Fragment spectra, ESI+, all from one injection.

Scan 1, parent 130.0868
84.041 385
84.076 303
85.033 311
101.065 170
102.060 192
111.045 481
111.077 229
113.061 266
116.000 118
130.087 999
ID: Composition C6H12NO2+; not identified further. A better scan would help confirm this. Some main peaks are unassigned, so the spectrum may be mixed. RT 52 s.

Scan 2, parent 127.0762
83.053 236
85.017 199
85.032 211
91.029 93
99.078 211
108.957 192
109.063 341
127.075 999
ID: C7H11O2+; most likely C7H10O2 as [M+H]+. No structure assigned. RT 49 s.

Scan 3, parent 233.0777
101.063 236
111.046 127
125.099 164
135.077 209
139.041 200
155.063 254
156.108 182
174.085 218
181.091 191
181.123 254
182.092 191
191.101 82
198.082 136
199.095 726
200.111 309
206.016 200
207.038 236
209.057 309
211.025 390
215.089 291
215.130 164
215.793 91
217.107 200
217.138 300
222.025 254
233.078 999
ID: Best ion formula, uncertain: C11H14NaO4+. Another ion of the same compound would help confirm this. Some main peaks are unassigned, so the spectrum may be mixed. RT 51 s.

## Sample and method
MS platform: maXis
Study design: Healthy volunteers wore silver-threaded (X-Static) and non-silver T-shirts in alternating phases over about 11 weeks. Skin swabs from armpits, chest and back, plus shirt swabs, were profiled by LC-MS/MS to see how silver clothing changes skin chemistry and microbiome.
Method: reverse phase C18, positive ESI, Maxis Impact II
Run type: blank
Title: Lululemon clothes study
Accession: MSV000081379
